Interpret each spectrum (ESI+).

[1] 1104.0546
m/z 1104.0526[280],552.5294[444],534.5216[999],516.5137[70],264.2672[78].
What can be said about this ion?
Ion formula probably C70H139N2O6+. Some main peaks are unassigned, so the spectrum may be mixed. RT = 7.3 min

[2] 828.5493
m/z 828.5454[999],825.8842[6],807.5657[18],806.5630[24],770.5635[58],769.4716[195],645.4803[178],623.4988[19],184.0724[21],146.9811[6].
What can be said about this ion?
The ion is C46H80NNaO8P+. RT = 6.3 min

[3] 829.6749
m/z 829.6787[999] (C47H94N2O7P+ precursor),822.6545[9],821.6634[5],821.6285[8],811.6772[21],777.5256[7],771.6048[36] (C43H84N2O7P+),667.6409[136] (C46H83O2+),666.6389[20] (C42H84NO4+),649.6277[63],648.6423[9] (C46H82N+),631.6138[8],184.0735[175] (C5H15NO4P+).
Annotation?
Tentatively the lipid SM 42:2;O3 (C47H93N2O7P, [M+H]+). RT = 7.7 min

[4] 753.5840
m/z 753.5843[999] (C41H83N2NaO6P+ precursor),731.6000[11],694.5112[300] (C38H74NNaO6P+),570.5200[175],184.0733[10].
Best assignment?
Likely the lipid SM 36:1;O2 (C41H83N2O6P, [M+Na]+). RT = 6.7 min

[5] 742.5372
m/z 601.5169[999] (C39H69O4+),184.0726[114] (C5H15NO4P+).
Best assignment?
Ion formula probably C41H77NO8P+. Class: Glycerophospholipids. RT = 6.6 min

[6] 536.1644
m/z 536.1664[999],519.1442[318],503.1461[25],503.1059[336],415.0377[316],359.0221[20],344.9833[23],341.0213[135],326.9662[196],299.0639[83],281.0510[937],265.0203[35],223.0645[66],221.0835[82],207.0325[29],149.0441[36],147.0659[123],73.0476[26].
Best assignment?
Likely siloxane background ion. RT = 7.0 min

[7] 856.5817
m/z 856.5792[999] (C48H84NNaO8P+ precursor),811.6157[5],798.5966[147],797.5063[142] (C45H75NaO8P+),673.5121[118],651.5341[17],184.0734[30].
What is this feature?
The ion is C48H84NNaO8P+. Class: Glycerophospholipids. RT = 6.9 min

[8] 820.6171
m/z 820.6241[520] (C48H87NO7P+ precursor),762.5967[999],184.0736[180] (C5H15NO4P+).
What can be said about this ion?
Likely the lipid PC O-40:6 (C48H86NO7P, [M+H]+). RT = 7.3 min

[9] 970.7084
m/z 970.7145[970] (C54H100NO13+ precursor),952.7047[999] (C54H98NO12+),790.6542[36],646.6157[154] (C42H80NO3+),628.6004[847],610.5909[138] (C42H76NO+),264.2682[100] (C18H34N+),262.2508[39].
Identity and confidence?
Tentatively the lipid Hex2Cer 42:3;O2 (C54H99NO13, [M+H]+). RT = 7.4 min

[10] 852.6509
m/z 852.6489[245] (C49H91NO8P+ precursor),794.6024[999] (C46H85NO7P+),184.0734[126] (C5H15NO4P+).
Which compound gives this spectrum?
Ion formula probably C49H91NO8P+. This scan alone may not settle the call. RT = 7.3 min

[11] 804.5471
m/z 804.5477[999] (C44H80NNaO8P+ precursor),746.5587[42],745.4738[134] (C41H71NaO8P+),621.4813[125],599.5002[23],184.0735[37],146.9820[11] (C2H5NaO4P+).
What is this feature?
Ion C44H80NNaO8P+, likely [M+Na]+ of C44H80NO8P; structure open. Class: Glycerophospholipids. RT = 6.1 min

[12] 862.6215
m/z 862.6210[805] (C46H88NO13+ precursor),844.6108[999] (C46H86NO12+),804.5522[142] (C42H78NO13+),802.5384[36],682.5604[52] (C40H76NO7+),538.5166[184] (C34H68NO3+),520.5074[917] (C34H66NO2+),502.4957[128] (C34H64NO+),490.4952[28],282.2793[31],264.2685[268] (C18H34N+).
Best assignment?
Tentatively the lipid Hex2Cer 34:1;O2 (C46H87NO13, [M+H]+). RT = 5.9 min

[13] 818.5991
m/z 818.6023[999] (C48H85NO7P+ precursor),760.5817[330],759.5301[23] (C45H76O7P+),633.5738[10],550.3267[7],184.0735[194] (C5H15NO4P+).
Best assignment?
Likely the lipid PC O-40:7 (C48H84NO7P, [M+H]+). RT = 7.2 min

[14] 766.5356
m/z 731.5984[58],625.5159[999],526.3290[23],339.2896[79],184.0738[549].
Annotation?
The ion is C43H77NO8P+. RT = 6.6 min

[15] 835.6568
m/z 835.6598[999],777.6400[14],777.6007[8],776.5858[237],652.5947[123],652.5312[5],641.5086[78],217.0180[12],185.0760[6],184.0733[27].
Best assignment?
Ion formula probably C47H93N2NaO6P+. This scan alone may not settle the call. RT = 7.7 min

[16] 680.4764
m/z 680.4772[115] (C42H67NO4P+ precursor),663.4501[999] (C42H64O4P+),607.3889[428] (C38H56O4P+),551.3266[303] (C34H48O4P+),495.2644[232] (C30H40O4P+),439.2027[63] (C26H32O4P+).
What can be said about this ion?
Likely Tris(2,4-di-tert-butylphenyl)phosphate, CC(C)(C)c1ccc(OP(=O)(Oc2ccc(C(C)(C)C)cc2C(C)(C)C)Oc2ccc(C(C)(C)C)cc2C(C)(C)C)c(C(C)(C)C)c1 (C42H63O4P, [M+NH4]+). Class: Organic phosphoric acids and derivatives. RT = 7.7 min.
Chance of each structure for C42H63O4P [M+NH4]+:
  Tris(2,4-di-tert-butylphenyl)phosphate, CC(C)(C)c1ccc(OP(=O)(Oc2ccc(C(C)(C)C)cc2C(C)(C)C)Oc2ccc(C(C)(C)C)cc2C(C)(C)C)c(C(C)(C)C)c1, p=0.73
  tris(3,5-ditert-butylphenyl) phosphate, CC(C)(C)c1cc(OP(=O)(Oc2cc(C(C)(C)C)cc(C(C)(C)C)c2)Oc2cc(C(C)(C)C)cc(C(C)(C)C)c2)cc(C(C)(C)C)c1, p=0.04
  none of these, p=0.23

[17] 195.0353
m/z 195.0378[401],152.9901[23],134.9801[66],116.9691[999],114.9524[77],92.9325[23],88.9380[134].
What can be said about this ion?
Likely inorganic or metal-containing ion. RT = 7.7 min

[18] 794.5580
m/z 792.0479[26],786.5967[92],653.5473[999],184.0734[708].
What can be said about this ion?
Ion formula probably C45H79NO8P+. The selected precursor is its M+2 isotope peak. RT = 7.1 min

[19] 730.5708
m/z 730.5691[999] (C41H81NO7P+ precursor),728.2181[11],712.5656[33] (C41H79NO6P+),589.5517[135],466.3242[18],462.2963[56] (C23H45NO6P+),420.3239[10],392.2911[218] (C20H43NO4P+),367.3190[12],339.2884[453] (C21H39O3+),311.2515[15],307.2964[23],294.3151[25] (C20H40N+),247.2419[10],184.0716[16].
What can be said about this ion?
Tentatively the lipid PE O-36:2 (C41H80NO7P, [M+H]+). RT = 7.8 min

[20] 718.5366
m/z 577.5173[999] (C37H69O4+),184.0730[271] (C5H15NO4P+).
Which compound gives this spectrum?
Ion formula probably C39H77NO8P+. Class: Glycerophospholipids. RT = 6.9 min

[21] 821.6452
m/z 821.6447[999] (C46H91N2NaO6P+ precursor),763.5997[303] (C44H85NaO6P+),762.5728[228] (C43H82NNaO6P+),638.5790[130],185.0762[8],184.0727[37].
Identity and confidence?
Likely the lipid SM 41:2;O2 (C46H91N2O6P, [M+Na]+). RT = 7.8 min

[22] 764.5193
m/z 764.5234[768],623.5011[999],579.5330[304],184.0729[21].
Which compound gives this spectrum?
The ion is C43H75NO8P+. This scan alone may not settle the call. RT = 6.4 min

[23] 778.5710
m/z 778.5709[999] (C45H81NO7P+ precursor),760.5569[18],720.5813[32],637.5527[225],579.5318[16],510.2954[33] (C27H45NO6P+),418.3046[56],392.2910[195] (C20H43NO4P+),390.2739[13],389.3044[29] (C25H41O3+),387.2888[453] (C25H39O3+),361.2732[74] (C23H37O3+),307.3000[17],294.3177[13].
Annotation?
Tentatively the lipid PE O-40:6 (C45H80NO7P, [M+H]+). RT = 7.4 min

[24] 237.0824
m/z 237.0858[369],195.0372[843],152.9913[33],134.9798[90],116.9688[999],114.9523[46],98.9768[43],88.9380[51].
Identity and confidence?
Likely calcium adduct ion: CaC8H21O3S+. RT = 7.7 min

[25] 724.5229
m/z 724.5248[999] (C41H75NO7P+ precursor),706.5117[55],583.5076[377] (C39H67O3+),484.2818[97] (C25H43NO6P+),438.2979[30],364.2612[587],361.2734[985] (C23H37O3+),279.2679[52] (C19H35O+),269.2264[39],266.2837[50] (C18H36N+),203.1795[48] (C15H23+).
What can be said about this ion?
Tentatively the lipid PE O-36:5 (C41H74NO7P, [M+H]+). RT = 6.7 min

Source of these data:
Sample origin: Homo sapiens
Method: positive mode QTOF
Clinical group: bipolar disorder (type I)
Material: fasted plasma
Title: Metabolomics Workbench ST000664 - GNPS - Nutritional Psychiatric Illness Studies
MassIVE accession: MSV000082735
